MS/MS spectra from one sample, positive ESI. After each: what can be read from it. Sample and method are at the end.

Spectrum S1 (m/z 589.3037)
178.088:3 180.104:34[C10H14NO2+] 225.103:4 239.118:3 284.116:5[C19H14N3+] 297.129:7[C22H17O+] 299.141:100 300.147:20 301.157:14 302.157:3 303.172:15 304.178:6 305.190:4 464.221:12 465.226:3 563.325:4 576.379:4 589.303:27[precursor]
ID: Tentatively C=CC1=C(C)C(Cc2[nH]c(Cc3[nH]c(C=C4NC(=O)C(C)=C4CC)c(C)c3CCC(=O)O)c(CCC(=O)O)c2C)NC1=O or a related isomer (C33H40N4O6, [M+H]+). Likely class: Tetrapyrroles and derivatives. (p = 0.51). Observed at 7.7 min.

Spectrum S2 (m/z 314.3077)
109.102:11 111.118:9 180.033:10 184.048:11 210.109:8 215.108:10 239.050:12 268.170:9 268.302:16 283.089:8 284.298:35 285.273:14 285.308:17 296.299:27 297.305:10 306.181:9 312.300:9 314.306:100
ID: Ion formula probably C19H40NO2+. Observed at 7.8 min.

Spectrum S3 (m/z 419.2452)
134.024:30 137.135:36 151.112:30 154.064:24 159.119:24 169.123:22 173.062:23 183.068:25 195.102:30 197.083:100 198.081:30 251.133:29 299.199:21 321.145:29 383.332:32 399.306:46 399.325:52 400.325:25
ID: Ion formula probably C24H35O6+. A better scan would help confirm this. Some main peaks are unassigned, so the spectrum may be mixed. Observed at 8.0 min.

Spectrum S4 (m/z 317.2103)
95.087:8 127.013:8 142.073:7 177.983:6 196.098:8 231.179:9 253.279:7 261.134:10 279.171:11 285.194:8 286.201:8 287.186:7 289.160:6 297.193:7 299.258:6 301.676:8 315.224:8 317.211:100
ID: Composition C18H30NaO3+; not identified further. Another ion of the same compound would help confirm this. Observed at 8.0 min.

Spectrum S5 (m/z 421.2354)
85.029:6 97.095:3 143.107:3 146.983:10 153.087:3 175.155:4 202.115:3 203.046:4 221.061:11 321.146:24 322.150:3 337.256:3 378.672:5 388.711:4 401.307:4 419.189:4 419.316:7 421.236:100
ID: Tentatively Tri(butoxyethyl)phosphate, CCCCOCCOP(=O)(OCCOCCCC)OCCOCCCC (C18H39O7P, [M+Na]+). Observed at 7.9 min.

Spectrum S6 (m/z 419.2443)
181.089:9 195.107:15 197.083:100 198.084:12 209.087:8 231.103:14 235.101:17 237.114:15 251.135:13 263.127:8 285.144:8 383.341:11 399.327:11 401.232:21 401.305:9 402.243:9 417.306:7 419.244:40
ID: Composition C24H35O6+; not identified further. A better scan would help confirm this. Some main peaks are unassigned, so the spectrum may be mixed. Observed at 8.0 min.

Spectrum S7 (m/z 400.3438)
85.028:26[C4H5O2+] 86.036:2 101.093:4 137.049:2 151.109:2 199.074:5 245.115:2 264.271:2 299.166:8 300.178:2 319.325:2 340.223:2 341.268:5[C20H37O4+] 362.267:3 382.338:3 385.352:4 398.243:2 400.344:100[precursor]
ID: Ion formula probably C23H46NO4+. Likely class: Fatty Acyls. (p = 0.86). Observed at 7.9 min.

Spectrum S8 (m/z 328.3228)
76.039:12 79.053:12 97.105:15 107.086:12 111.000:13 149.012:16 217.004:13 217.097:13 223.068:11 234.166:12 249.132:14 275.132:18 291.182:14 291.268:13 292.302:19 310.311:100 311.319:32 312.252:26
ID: Ion formula probably C20H42NO2+. Some main peaks are unassigned, so the spectrum may be mixed. Observed at 7.9 min.

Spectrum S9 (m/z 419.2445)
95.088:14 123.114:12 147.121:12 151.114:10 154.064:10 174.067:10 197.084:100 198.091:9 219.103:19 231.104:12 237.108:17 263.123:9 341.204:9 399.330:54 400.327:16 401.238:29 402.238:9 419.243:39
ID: Ion formula probably C24H35O6+. A better scan would help confirm this. Some main peaks are unassigned, so the spectrum may be mixed. Observed at 8.1 min.

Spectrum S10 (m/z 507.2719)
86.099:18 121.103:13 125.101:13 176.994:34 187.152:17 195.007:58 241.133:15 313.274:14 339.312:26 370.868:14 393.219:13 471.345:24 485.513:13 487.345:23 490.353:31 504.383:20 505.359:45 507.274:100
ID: Ion formula probably C22H45NaO9P+. A better scan would help confirm this. Observed at 7.8 min.

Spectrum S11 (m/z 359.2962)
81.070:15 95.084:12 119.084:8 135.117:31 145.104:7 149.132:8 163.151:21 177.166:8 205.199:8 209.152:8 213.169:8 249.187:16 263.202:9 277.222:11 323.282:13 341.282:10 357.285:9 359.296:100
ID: Ion formula probably C24H39O2+. Observed at 8.1 min.

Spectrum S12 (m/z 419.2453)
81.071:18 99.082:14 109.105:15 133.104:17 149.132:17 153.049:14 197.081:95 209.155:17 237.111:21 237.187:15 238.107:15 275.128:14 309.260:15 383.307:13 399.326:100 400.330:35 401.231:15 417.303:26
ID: Ion formula probably C24H35O6+. A better scan would help confirm this. Some main peaks are unassigned, so the spectrum may be mixed. Observed at 8.1 min.

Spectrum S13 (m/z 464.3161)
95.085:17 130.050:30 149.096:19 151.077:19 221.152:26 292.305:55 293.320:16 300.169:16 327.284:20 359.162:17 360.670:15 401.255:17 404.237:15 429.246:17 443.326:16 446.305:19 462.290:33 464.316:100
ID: Ion formula probably C23H47NO6P+. A better scan would help confirm this. Observed at 8.0 min.

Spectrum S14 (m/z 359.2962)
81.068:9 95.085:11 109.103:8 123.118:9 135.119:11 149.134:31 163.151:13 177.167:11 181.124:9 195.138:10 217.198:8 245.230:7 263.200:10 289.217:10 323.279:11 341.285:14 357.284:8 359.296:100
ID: Composition C24H39O2+; not identified further. Observed at 8.1 min.

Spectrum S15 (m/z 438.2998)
118.089:2 140.071:3[C7H10NO2+] 142.025:2[C2H9NO4P+] 155.013:6 198.053:3 240.269:2[C16H34N+] 266.251:2 266.287:37[C18H36N+] 267.292:7 284.299:14 285.297:2 364.261:4[C18H39NO4P+] 395.258:3[C19H40O6P+] 420.282:11 421.297:3 436.219:2 436.339:3 438.298:100[precursor]
ID: A weak lead: LPE O-16:1, C21H44NO6P, [M+H]+. (p = 0.57). Observed at 7.7 min.

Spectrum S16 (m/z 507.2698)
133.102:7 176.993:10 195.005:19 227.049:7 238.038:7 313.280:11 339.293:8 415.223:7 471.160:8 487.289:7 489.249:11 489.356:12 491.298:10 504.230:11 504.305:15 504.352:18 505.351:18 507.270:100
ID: Ion formula probably C22H45NaO9P+. A better scan would help confirm this. Observed at 7.8 min.

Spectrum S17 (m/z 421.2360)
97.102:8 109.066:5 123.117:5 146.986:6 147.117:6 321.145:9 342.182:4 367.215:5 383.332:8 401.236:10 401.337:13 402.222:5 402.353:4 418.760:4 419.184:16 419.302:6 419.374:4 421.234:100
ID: Ion formula probably C18H39NaO7P+. A better scan would help confirm this. Observed at 7.9 min.

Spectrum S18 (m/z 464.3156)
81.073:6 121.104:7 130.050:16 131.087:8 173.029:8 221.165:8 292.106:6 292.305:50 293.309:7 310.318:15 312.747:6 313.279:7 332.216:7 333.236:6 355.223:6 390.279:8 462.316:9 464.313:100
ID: Composition C23H47NO6P+; not identified further. A better scan would help confirm this. Observed at 7.9 min.

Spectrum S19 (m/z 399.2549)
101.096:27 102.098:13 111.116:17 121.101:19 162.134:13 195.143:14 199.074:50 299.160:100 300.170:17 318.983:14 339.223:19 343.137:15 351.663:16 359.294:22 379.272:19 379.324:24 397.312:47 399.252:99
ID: Ion formula probably C18H40O7P+. A better scan would help confirm this. Observed at 7.9 min.

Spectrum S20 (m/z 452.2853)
81.070:15[C6H9+] 88.905:11 95.083:11 107.088:14 109.103:12[C8H13+] 112.035:10 120.013:11[C3H6NO2S+] 121.102:33[C9H13+] 138.025:16 162.024:100[C5H8NO3S+] 163.151:11 180.034:80 181.034:15 251.200:12[C16H27O2+] 273.262:15[C17H37S+] 321.210:15[C16H33O4S+] 417.304:13 449.321:12
ID: C25H42NO4S+; most likely C25H41NO4S as [M+H]+. No structure assigned. A better scan would help confirm this. (p = 0.70). Observed at 8.1 min.
Structure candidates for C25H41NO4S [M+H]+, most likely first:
- CC(=O)NC(CS(=O)CC=C(C)CCC=C(C)CCC=C(C)CCC=C(C)C)C(=O)O 34%
- something else 66%

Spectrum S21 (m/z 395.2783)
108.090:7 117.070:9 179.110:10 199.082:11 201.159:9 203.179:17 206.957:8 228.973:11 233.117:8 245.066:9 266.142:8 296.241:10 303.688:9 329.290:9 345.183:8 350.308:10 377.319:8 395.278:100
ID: Ion formula probably C23H39O5+. Observed at 7.9 min.

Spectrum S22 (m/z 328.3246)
76.039:13[C2H6NO2+] 84.043:10[C4H6NO+] 135.988:9 147.110:8 160.032:9 165.111:7 226.280:8 241.127:12 263.240:13 280.302:15[C19H38N+] 284.107:9 286.314:8 296.309:8 310.310:100[C20H40NO+] 311.315:20 315.659:9 320.192:9 325.276:8
ID: C20H42NO2+; most likely C20H41NO2 as [M+H]+. No structure assigned. A better scan would help confirm this. (p = 0.76). Observed at 7.9 min.

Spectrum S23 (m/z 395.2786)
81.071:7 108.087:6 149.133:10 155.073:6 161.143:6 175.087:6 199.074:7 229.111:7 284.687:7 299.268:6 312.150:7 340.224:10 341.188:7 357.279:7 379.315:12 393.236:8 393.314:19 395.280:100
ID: Low-mass fragments fit 149.133 C11H17+, 81.071 C6H9+. Observed at 8.0 min.

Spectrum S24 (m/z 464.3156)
95.089:15 130.051:14[C5H8NO3+] 149.099:8 166.080:14 173.023:16 177.128:10[C12H17O+] 209.159:14 265.065:9 292.298:32[C20H38N+] 293.306:12 310.310:15[C20H40NO+] 313.286:9 327.293:15[C20H39O3+] 409.305:10[C21H46O5P+] 445.342:9 446.308:16[C23H45NO5P+] 461.352:9 464.312:100[precursor]
ID: A weak lead: LPE O-18:2, C23H46NO6P, [M+H]+. A better scan would help confirm this. (p = 0.53). Observed at 8.0 min.

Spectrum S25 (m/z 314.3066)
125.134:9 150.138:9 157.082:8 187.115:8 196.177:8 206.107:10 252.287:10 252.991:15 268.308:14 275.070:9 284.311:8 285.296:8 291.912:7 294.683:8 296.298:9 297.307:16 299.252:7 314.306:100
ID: Composition C19H40NO2+; not identified further. A better scan would help confirm this. Observed at 7.7 min.

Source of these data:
Source: Mus musculus
Mass spectrometer: maXis
Treatment: high-fat diet
Health: NASH, HCC, CD8KO
Antibiotics: none
Extract: ethanol-water (9:1)
Time: 11 months
Method: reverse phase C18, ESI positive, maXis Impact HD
Material: feces
Strain: C57Bl/6
Genotype: Cd8a knockout
Title: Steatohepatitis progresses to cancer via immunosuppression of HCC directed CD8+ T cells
